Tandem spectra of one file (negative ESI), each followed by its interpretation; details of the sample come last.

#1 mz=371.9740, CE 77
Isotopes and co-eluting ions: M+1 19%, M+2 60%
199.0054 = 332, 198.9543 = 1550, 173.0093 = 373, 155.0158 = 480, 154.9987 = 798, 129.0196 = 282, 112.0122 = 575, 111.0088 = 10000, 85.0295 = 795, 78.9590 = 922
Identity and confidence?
By mass alone: 111.0088 C5H3O3-, 85.0295 C4H5O2-. No formula scored well. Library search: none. Eluted at 487 s.

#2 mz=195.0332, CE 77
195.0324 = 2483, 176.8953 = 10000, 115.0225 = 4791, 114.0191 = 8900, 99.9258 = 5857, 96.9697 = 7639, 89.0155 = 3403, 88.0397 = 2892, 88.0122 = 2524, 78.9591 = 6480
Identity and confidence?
No formula scored well. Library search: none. The spectrum may be mixed. Eluted at 488 s.

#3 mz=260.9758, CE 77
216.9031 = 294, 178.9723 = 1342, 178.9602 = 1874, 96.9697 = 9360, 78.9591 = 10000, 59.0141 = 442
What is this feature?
Likely inorganic or metal-containing ion. Confidence 0.80. Eluted at 490 s.

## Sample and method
Organism or sample type: Mus musculus
Instrument: Thermo orbitrap exploris 240
Run details: material: differentiated brown adipocytes; time: 24 h; genotype: control (empty vector); treatment: 13C-labelled BCAA (Leu, Ile, Val) tracer; chromatography: HILIC; ACQUITY UPLC BEH Amide (100 × 2.1mm, 1.7um)
Title: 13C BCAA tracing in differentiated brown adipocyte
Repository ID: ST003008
